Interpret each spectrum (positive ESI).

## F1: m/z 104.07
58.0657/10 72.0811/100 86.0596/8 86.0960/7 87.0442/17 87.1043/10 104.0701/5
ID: Low-mass fragments fit 87.0442 C4H7O2+, 86.0596 C4H8NO+, 72.0811 C4H10N+. No confident formula. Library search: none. Eluted at 8.4 min.

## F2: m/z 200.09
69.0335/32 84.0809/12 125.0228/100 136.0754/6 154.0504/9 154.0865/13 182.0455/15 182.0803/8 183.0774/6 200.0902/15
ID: Low-mass fragments fit 154.0865 C8H12NO2+, 136.0754 C8H10NO+, 84.0809 C5H10N+, 69.0335 C4H5O+. No confident formula. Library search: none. Eluted at 8.4 min.

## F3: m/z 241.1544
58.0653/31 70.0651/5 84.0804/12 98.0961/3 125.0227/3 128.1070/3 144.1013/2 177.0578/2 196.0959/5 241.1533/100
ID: Low-mass fragments fit 128.1070 C7H14NO+, 98.0961 C6H12N+, 84.0804 C5H10N+, 70.0651 C4H8N+, 58.0653 C3H8N+. No confident formula. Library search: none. Eluted at 8.5 min.

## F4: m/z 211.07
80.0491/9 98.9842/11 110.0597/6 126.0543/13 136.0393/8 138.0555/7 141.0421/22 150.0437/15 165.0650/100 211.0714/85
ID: Low-mass fragments fit 110.0597 C6H8NO+, 80.0491 C5H6N+. No confident formula. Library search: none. Eluted at 8.5 min.

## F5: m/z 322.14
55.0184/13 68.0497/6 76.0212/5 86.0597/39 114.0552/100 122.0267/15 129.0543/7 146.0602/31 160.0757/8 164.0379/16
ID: Low-mass fragments fit 129.0543 C6H9O3+, 114.0552 C5H8NO2+, 86.0597 C4H8NO+, 68.0497 C4H6N+. No confident formula. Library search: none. Eluted at 8.5 min.

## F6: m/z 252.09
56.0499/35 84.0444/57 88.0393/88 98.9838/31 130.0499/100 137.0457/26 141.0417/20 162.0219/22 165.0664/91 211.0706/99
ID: Low-mass fragments fit 137.0457 C5H5N4O+, 130.0499 C5H8NO3+, 88.0393 C3H6NO2+, 84.0444 C4H6NO+, 56.0499 C3H6N+. No confident formula. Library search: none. Eluted at 8.5 min.

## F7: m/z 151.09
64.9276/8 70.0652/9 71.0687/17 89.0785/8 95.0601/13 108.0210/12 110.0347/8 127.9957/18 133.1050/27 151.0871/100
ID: No confident formula. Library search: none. Eluted at 8.5 min.

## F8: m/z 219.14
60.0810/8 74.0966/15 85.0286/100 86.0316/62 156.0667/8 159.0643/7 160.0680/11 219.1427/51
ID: Low-mass fragments fit 85.0286 C4H5O2+. No confident formula. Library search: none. Eluted at 8.5 min.

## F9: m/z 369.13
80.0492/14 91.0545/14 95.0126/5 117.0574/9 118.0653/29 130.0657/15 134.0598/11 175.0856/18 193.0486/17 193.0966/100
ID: Low-mass fragments fit 134.0598 C8H8NO+, 118.0653 C8H8N+, 95.0126 C5H3O2+, 91.0545 C7H7+, 80.0492 C5H6N+. No confident formula. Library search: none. Eluted at 8.5 min.

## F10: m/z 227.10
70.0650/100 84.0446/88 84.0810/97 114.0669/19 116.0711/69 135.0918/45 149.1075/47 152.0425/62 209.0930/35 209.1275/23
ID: Low-mass fragments fit 116.0711 C5H10NO2+, 84.0810 C5H10N+, 84.0446 C4H6NO+, 70.0650 C4H8N+. No confident formula. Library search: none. Eluted at 8.5 min.

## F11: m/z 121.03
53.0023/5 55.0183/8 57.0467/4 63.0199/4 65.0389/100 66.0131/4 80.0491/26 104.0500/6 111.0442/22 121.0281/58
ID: Low-mass fragments fit 65.0389 C5H5+, 55.0183 C3H3O+. No confident formula. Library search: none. Eluted at 8.5 min.

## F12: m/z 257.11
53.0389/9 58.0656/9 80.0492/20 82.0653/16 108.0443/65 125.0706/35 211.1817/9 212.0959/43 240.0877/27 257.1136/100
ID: Low-mass fragments fit 82.0653 C5H8N+, 80.0492 C5H6N+, 58.0656 C3H8N+, 53.0389 C4H5+. No confident formula. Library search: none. Eluted at 8.5 min.

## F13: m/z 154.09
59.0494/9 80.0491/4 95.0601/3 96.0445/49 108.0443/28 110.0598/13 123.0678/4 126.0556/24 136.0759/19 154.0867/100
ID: No confident formula. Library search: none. Eluted at 8.5 min.

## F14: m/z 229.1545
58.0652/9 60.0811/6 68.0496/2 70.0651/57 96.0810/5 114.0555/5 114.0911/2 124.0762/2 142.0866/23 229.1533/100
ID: Low-mass fragments fit 142.0866 C7H12NO2+, 96.0810 C6H10N+, 70.0651 C4H8N+, 60.0811 C3H10N+, 58.0652 C3H8N+. No confident formula. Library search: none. Eluted at 8.6 min.

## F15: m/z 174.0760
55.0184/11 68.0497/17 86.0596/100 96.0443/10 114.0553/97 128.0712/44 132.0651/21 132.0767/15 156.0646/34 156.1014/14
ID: Low-mass fragments fit 132.0651 C5H10NO3+, 114.0553 C5H8NO2+, 96.0443 C5H6NO+, 86.0596 C4H8NO+, 68.0497 C4H6N+. No confident formula. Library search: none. Eluted at 8.6 min.

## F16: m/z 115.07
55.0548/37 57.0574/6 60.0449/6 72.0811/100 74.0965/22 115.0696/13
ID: No confident formula. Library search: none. Eluted at 8.6 min.

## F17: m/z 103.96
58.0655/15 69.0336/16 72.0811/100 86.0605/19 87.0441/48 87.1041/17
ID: No confident formula. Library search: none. Eluted at 8.6 min.

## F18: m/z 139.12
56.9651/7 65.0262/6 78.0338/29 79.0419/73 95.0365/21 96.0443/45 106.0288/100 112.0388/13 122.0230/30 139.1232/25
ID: No confident formula. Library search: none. Eluted at 8.6 min.

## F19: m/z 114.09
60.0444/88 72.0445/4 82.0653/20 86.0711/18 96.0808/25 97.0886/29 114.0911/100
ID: Low-mass fragments fit 96.0808 C6H10N+, 86.0711 C3H8N3+, 82.0653 C5H8N+, 72.0445 C3H6NO+, 60.0444 C2H6NO+. No confident formula. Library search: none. Eluted at 8.6 min.

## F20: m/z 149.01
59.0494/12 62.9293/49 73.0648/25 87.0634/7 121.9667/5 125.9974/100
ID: No confident formula. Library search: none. Eluted at 8.6 min.

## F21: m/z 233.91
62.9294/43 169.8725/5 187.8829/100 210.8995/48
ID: Reads as inorganic or metal-containing ion. Eluted at 8.6 min.

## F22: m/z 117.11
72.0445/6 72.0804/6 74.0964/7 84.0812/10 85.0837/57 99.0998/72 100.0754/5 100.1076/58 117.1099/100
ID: No confident formula. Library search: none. Eluted at 8.6 min.

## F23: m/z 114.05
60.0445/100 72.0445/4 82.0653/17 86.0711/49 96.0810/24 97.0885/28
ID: No confident formula. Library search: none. Eluted at 8.6 min.

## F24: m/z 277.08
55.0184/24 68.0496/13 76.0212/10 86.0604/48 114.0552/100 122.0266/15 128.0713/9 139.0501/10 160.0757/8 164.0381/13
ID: Low-mass fragments fit 139.0501 C6H7N2O2+, 114.0552 C5H8NO2+, 86.0604 C4H8NO+, 68.0496 C4H6N+. No confident formula. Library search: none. Eluted at 8.6 min.

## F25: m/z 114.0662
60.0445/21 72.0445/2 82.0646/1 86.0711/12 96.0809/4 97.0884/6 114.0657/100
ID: Low-mass fragments fit 86.0711 C3H8N3+, 72.0445 C3H6NO+, 60.0445 C2H6NO+. No confident formula. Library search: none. Eluted at 8.6 min.

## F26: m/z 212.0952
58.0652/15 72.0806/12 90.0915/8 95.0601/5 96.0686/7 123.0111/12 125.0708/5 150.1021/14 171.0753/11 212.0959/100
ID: Low-mass fragments fit 150.1021 C8H12N3+, 95.0601 C5H7N2+, 90.0915 C4H12NO+, 72.0806 C4H10N+, 58.0652 C3H8N+. No confident formula. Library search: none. Eluted at 8.6 min.

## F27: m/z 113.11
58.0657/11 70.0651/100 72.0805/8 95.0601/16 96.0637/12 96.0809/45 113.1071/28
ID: No confident formula. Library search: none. Eluted at 8.6 min.

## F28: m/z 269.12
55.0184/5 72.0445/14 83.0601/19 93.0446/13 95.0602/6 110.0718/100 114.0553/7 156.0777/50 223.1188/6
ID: Low-mass fragments fit 95.0602 C5H7N2+, 83.0601 C4H7N2+. No confident formula. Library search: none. Eluted at 8.6 min.

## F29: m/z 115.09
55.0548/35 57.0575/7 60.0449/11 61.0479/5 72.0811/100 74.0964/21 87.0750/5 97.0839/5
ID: No confident formula. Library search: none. Eluted at 8.6 min.

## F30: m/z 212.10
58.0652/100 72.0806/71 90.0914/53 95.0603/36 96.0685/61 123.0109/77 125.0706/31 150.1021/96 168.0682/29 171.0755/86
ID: Low-mass fragments fit 90.0914 C4H12NO+, 72.0806 C4H10N+, 58.0652 C3H8N+. No confident formula. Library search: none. Eluted at 8.6 min.

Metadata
Species: Homo sapiens
Instrument: Q Exactive
Sample metadata: material: urine; method: pHILIC, Q Exactive, positive mode MS/MS; extract: chloroform/methanol/water (1:3:1); clinical group: resistant hypertension patients; smoking: Smoker
Dataset: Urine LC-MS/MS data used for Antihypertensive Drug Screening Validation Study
